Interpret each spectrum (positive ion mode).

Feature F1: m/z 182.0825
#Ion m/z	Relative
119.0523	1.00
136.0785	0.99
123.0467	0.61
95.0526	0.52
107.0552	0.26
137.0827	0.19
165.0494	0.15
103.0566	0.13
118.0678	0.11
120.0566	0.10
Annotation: Ion formula probably C9H12NO3+. This scan alone may not settle the call. Some main peaks are unassigned, so the spectrum may be mixed. It comes off at 0.4 min.

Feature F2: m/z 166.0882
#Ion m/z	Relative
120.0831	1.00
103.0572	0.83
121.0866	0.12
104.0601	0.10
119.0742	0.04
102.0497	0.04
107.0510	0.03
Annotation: Neutral losses: CH2O2 to 120.0831. Formula candidates: C6H16NO2S+ 0.53. The first would be C6H15NO2S as [M+H]+. If C6H16NO2S+: assigned ions: 120.0831 C5H14NS+, 103.0572 C5H11S+. It comes off at 0.4 min.

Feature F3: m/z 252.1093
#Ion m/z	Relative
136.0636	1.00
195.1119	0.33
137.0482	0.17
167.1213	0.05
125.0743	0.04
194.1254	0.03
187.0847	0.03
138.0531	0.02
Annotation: Tentatively Deoxyadenosine, Nc1ncnc2c1ncn2C1CC(O)C(CO)O1 or a related isomer (C10H13N5O3, [M+H]+). It comes off at 0.4 min.
Ranked candidates for C10H13N5O3 [M+H]+: Deoxyadenosine, Nc1ncnc2c1ncn2C1CC(O)C(CO)O1: 41% | 5'-deoxyadenosine, CC1OC(n2cnc3c(N)ncnc32)C(O)C1O: 6% | cordycepin, Nc1ncnc2c1ncn2C1OC(CO)CC1O: 5% | something else: 48%

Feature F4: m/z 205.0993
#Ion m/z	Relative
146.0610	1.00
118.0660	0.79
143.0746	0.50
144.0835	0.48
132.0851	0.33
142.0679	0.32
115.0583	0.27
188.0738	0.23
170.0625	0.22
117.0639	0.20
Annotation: C11H13N2O2+; most likely C11H12N2O2 as [M+H]+. No structure assigned. Some main peaks are unassigned, so the spectrum may be mixed. It comes off at 0.9 min.

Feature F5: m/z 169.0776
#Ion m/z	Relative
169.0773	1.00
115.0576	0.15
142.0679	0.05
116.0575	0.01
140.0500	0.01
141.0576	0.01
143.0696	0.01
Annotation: Neutral losses: HCN to 142.0679. Formula candidates: C8H13N2S+ 0.32. It comes off at 2.5 min.

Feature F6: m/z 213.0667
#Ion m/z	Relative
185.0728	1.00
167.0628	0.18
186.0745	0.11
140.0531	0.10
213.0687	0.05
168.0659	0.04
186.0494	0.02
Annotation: Ion formula probably C12H9N2O2+. This scan alone may not settle the call. It comes off at 2.6 min.

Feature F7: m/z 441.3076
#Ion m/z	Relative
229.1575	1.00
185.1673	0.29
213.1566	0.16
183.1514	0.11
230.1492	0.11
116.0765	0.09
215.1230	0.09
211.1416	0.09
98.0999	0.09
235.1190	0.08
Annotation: C22H41N4O5+; most likely C22H40N4O5 as [M+H]+. No structure assigned. It comes off at 3.2 min.
Peak formulas, by exact mass: 211.1416 C6H19N4O4+ | 229.1575 C16H21O+ | 230.1492 C10H20N3O3+ | 235.1190 C11H15N4O2+

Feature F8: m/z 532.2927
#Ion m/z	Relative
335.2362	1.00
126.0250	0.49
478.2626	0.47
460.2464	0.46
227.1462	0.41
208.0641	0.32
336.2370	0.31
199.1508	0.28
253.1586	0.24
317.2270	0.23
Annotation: Ion formula probably C26H46NO8S+. It comes off at 4.0 min.
Peak formulas, by exact mass: 199.1508 C12H23S+ | 208.0641 C7H14NO4S+ | 227.1462 C13H23OS+ | 253.1586 C18H21O+ | 335.2362 C24H31O+ | 478.2626 C26H40NO5S+

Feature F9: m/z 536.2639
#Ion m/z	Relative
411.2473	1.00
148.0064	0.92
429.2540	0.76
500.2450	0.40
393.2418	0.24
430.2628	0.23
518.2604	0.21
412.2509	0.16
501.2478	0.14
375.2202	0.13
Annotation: C26H43NNaO7S+; most likely C26H43NO7S as [M+Na]+. No structure assigned. Likely class: Steroids and steroid derivatives. It comes off at 4.1 min.
Peak formulas, by exact mass: 148.0064 C4H6NO3S+ | 411.2473 C24H36NaO4+
Ranked candidates for C26H43NO7S [M+Na]+: 7-oxo-taurodeoxycholate, CC(CCC(=O)NCCS(=O)(=O)O)C1CCC2C3C(=O)CC4CC(O)CCC4(C)C3CC(O)C12C: 26% | something else: 74%

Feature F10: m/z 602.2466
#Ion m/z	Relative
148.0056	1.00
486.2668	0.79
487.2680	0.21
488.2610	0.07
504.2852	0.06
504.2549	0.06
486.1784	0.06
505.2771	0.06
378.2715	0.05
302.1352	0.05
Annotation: Tentatively Taurochenodeoxycholic acid 3-sulfate, CC(CCC(=O)NCCS(=O)(=O)O)C1CCC2C3C(O)CC4CC(OS(=O)(=O)O)CCC4(C)C3CCC12C or a related isomer (C26H45NO9S2, [M+Na]+). This scan alone may not settle the call. It comes off at 4.2 min.
Peak formulas, by exact mass: 148.0056 C4H6NO3S+ | 302.1352 C15H21NNaO4+ | 505.2771 C26H42NaO8+
Ranked candidates for C26H45NO9S2 [M+Na]+: Taurochenodeoxycholic acid 3-sulfate, CC(CCC(=O)NCCS(=O)(=O)O)C1CCC2C3C(O)CC4CC(OS(=O)(=O)O)CCC4(C)C3CCC12C: 10% | Taurochenodeoxycholic acid 7-sulfate, CC(CCC(=O)NCCS(=O)(=O)O)C1CCC2C3C(OS(=O)(=O)O)CC4CC(O)CCC4(C)C3CCC12C: 4% | something else: 86%

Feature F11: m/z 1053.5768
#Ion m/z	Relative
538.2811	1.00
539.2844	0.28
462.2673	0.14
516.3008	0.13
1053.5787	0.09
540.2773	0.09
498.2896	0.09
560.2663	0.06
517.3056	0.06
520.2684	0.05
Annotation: Composition C52H90N2NaO14S2+; not identified further. Some main peaks are unassigned, so the spectrum may be mixed. It comes off at 4.4 min.

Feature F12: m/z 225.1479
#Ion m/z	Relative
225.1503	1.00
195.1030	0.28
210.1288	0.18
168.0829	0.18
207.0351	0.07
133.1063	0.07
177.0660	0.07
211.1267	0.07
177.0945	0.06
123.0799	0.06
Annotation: Composition C13H21O3+; not identified further. This scan alone may not settle the call. It comes off at 4.8 min.

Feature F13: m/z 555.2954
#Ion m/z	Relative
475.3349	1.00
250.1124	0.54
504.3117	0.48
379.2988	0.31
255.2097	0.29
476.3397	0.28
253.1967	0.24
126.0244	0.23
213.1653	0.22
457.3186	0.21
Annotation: C27H48NaO8S+; most likely C27H48O8S as [M+Na]+. No structure assigned. Likely class: Steroids and steroid derivatives. It comes off at 4.9 min.
Peak formulas, by exact mass: 457.3186 C25H45O7+ | 475.3349 C27H48NaO5+

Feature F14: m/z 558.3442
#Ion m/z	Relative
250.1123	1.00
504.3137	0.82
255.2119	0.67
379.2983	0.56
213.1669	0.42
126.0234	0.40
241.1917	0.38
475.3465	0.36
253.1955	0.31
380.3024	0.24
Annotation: Tentatively CC(CCCC(C)C1CCC2C3C(O)CC4CC(O)CCC4(C)C3CC(O)C12C)C(=O)NCCS(=O)(=O)O or a related isomer (C29H51NO7S, [M+H]+). Likely class: Steroids and steroid derivatives. It comes off at 4.9 min.
Peak formulas, by exact mass: 213.1669 C13H25S+ | 250.1123 C10H20NO4S+ | 253.1955 C19H25+ | 379.2983 C27H39O+ | 475.3465 C26H51O5S+ | 504.3137 C29H46NO4S+
Ranked candidates for C29H51NO7S [M+H]+: CC(CCCC(C)C1CCC2C3C(O)CC4CC(O)CCC4(C)C3CC(O)C12C)C(=O)NCCS(=O)(=O)O: 27% | CC(CCCC(C)C1C(O)CC2C3C(O)CC4CC(O)CCC4(C)C3CCC21C)C(=O)NCCS(=O)(=O)O (in silico): 6% | CC(CCCC(C)C1CCC2C3C(O)CC4CC(O)CC(O)C4(C)C3CCC12C)C(=O)NCCS(=O)(=O)O: 5% | something else: 62%

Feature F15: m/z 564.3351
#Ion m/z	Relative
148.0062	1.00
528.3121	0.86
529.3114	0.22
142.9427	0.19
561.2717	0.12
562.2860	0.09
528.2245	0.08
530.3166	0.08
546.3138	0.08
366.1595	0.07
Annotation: C29H51NNaO6S+; most likely C29H51NO6S as [M+Na]+. No structure assigned. Likely class: Steroids and steroid derivatives. This scan alone may not settle the call. It comes off at 5.4 min.
Peak formulas, by exact mass: 148.0062 C4H6NO3S+
Ranked candidates for C29H51NO6S [M+Na]+: 3alpha,7alpha-dihydroxy-5beta-cholestan-26-oyl taurine, CC(CCCC(C)C1CCC2C3C(O)CC4CC(O)CCC4(C)C3CCC12C)C(=O)NCCS(=O)(=O)O: 29% | CC(CCCCCC(=O)NCCS(=O)(=O)O)C1CCC2C3CCC4CC(O)CCC4(C)C3CC(O)C12C (in silico): 3% | something else: 68%

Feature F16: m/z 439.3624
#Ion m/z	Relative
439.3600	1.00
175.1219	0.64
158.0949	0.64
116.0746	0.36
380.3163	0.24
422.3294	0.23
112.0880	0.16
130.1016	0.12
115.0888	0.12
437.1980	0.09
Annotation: Probably FA 18:1 amide of arginine, C24H46N4O3, as [M+H]+. It comes off at 5.6 min.
Peak formulas, by exact mass: 158.0949 C11H12N+ | 175.1219 C11H15N2+ | 380.3163 C23H42NO3+ | 439.3600 C24H47N4O3+ (precursor)

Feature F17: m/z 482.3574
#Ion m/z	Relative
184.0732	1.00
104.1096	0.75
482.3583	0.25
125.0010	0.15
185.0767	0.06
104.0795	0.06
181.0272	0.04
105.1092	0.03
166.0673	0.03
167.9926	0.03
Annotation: Composition C24H53NO6P+; not identified further. Likely class: Glycerophospholipids. This scan alone may not settle the call. It comes off at 6.0 min.
Peak formulas, by exact mass: 125.0010 C2H6O4P+ | 184.0732 C5H15NO4P+ | 482.3583 C24H53NO6P+ (precursor)

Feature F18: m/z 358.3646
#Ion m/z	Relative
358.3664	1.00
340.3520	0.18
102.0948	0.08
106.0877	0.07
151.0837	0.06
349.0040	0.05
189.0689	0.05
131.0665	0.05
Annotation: Composition C22H48NO2+; not identified further. This scan alone may not settle the call. It comes off at 6.1 min.

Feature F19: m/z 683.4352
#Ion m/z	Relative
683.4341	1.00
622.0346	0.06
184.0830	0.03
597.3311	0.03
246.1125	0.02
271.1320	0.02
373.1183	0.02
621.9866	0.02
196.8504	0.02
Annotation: Ion formula probably C35H64NaO11+. Another ion of the same compound would help confirm this. It comes off at 6.4 min.

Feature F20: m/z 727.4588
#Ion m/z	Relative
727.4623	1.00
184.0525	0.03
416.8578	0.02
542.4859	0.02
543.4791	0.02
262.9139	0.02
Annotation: Tentatively CCCCCCCCCc1ccc(OCCOCCOCCOCCOCCOCCOCCOCCOCCOCCOCCO)cc1 (C37H68O12, [M+Na]+). Another ion of the same compound would help confirm this. It comes off at 6.4 min.

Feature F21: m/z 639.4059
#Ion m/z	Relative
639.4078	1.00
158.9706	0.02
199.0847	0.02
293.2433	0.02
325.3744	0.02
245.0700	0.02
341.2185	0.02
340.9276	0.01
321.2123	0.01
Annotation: Ion formula probably C33H60NaO10+. This scan alone may not settle the call. It comes off at 6.4 min.

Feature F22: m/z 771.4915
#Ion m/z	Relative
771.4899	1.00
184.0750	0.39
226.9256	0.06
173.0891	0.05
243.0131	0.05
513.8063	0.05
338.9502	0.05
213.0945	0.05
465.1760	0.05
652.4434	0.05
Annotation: Probably PS 34:5, C40H68NO10P, as [M+NH4]+. It comes off at 6.4 min.
Peak formulas, by exact mass: 184.0750 C12H10NO+ | 213.0945 C7H17O7+ | 771.4899 C40H72N2O10P+ (precursor)

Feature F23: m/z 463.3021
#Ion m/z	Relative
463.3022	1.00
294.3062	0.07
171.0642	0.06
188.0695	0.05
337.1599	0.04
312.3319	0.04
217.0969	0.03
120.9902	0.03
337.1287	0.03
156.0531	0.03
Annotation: C25H44NaO6+; most likely C25H44O6 as [M+Na]+. No structure assigned. Another ion of the same compound would help confirm this. It comes off at 6.5 min.
Peak formulas, by exact mass: 120.9902 C4H2NaO3+ | 171.0642 C8H11O4+ | 337.1599 C16H26NaO6+ | 463.3022 C25H44NaO6+ (precursor)

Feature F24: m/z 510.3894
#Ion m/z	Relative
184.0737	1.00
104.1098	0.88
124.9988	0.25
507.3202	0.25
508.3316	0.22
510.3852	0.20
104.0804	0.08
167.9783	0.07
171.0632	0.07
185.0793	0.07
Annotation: Composition C26H57NO6P+; not identified further. This scan alone may not settle the call. It comes off at 6.6 min.

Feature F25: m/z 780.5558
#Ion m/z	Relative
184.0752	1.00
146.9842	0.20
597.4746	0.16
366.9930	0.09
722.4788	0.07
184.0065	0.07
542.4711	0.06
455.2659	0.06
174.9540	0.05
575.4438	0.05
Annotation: C44H79NO8P+; most likely C44H78NO8P as [M+H]+. No structure assigned. Likely class: Glycerophospholipids. It comes off at 7.5 min.
Peak formulas, by exact mass: 146.9842 C4H4O4P+ | 184.0752 C12H10NO+ | 542.4711 C32H65NO3P+ | 575.4438 C32H64O6P+ | 722.4788 C40H69NO8P+

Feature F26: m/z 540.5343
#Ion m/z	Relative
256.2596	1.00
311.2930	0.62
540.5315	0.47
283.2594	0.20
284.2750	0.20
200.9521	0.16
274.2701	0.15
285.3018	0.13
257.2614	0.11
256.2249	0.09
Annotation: Ion formula probably C34H70NO3+. This scan alone may not settle the call. Some main peaks are unassigned, so the spectrum may be mixed. It comes off at 7.8 min.

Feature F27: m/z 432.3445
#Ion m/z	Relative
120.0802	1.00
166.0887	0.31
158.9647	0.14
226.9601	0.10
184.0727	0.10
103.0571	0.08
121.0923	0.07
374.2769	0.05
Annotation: C27H46NO3+; most likely C27H45NO3 as [M+H]+. No structure assigned. This scan alone may not settle the call. It comes off at 7.9 min.
Peak formulas, by exact mass: 120.0802 C8H10N+

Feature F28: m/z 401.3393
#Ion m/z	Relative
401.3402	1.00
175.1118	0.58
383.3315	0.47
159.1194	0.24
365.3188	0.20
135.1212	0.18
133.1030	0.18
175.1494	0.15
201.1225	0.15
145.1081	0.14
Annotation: Composition C27H45O2+; not identified further. It comes off at 8.0 min.

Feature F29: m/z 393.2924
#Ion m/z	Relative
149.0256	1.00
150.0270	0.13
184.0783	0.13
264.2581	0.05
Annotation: Ion formula probably C22H42NaO4+. This scan alone may not settle the call. Some main peaks are unassigned, so the spectrum may be mixed. It comes off at 8.2 min.

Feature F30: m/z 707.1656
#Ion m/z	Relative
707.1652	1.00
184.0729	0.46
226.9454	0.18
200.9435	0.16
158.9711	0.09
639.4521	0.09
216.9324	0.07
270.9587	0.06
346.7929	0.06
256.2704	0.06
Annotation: Reads as siloxane background ion. This scan alone may not settle the call. It comes off at 8.5 min.

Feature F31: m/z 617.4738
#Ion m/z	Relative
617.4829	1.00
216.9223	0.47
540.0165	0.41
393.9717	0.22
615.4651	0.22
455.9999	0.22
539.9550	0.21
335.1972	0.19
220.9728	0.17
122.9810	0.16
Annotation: Ion formula probably C38H65O6+. This scan alone may not settle the call. Some main peaks are unassigned, so the spectrum may be mixed. It comes off at 8.5 min.

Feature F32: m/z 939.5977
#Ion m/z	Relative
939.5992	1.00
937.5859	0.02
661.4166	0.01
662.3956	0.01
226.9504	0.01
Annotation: Ion formula probably C51H88O13P+. This scan alone may not settle the call. It comes off at 8.6 min.

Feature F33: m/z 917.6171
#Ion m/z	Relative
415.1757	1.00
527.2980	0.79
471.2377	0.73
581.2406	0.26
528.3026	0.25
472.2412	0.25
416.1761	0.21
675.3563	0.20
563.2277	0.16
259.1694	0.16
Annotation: Tentatively CC(C)(C)c1cc(CCC(=O)OCC(CO)(COC(=O)CCc2cc(C(C)(C)C)c(O)c(C(C)(C)C)c2)COC(=O)CCc2cc(C(C)(C)C)c(O)c(C(C)(C)C)c2)cc(C(C)(C)C)c1O (C56H84O10, [M+H]+). This scan alone may not settle the call. It comes off at 8.6 min.
Peak formulas, by exact mass: 259.1694 C17H23O2+ | 415.1757 C23H27O7+ | 471.2377 C27H35O7+ | 527.2980 C31H43O7+ | 563.2277 C32H35O9+ | 581.2406 C32H37O10+ | 675.3563 C40H51O9+
Ranked candidates for C56H84O10 [M+H]+: CC(C)(C)c1cc(CCC(=O)OCC(CO)(COC(=O)CCc2cc(C(C)(C)C)c(O)c(C(C)(C)C)c2)COC(=O)CCc2cc(C(C)(C)C)c(O)c(C(C)(C)C)c2)cc(C(C)(C)C)c1O: 68% | something else: 32%

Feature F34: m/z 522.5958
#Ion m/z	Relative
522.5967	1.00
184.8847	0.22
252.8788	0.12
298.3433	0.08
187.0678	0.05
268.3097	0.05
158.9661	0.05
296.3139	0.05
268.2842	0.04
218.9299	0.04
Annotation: Ion formula probably C36H76N+. This scan alone may not settle the call. It comes off at 8.6 min.

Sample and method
Source given for the study: animalia
MS platform: maXis
Preparation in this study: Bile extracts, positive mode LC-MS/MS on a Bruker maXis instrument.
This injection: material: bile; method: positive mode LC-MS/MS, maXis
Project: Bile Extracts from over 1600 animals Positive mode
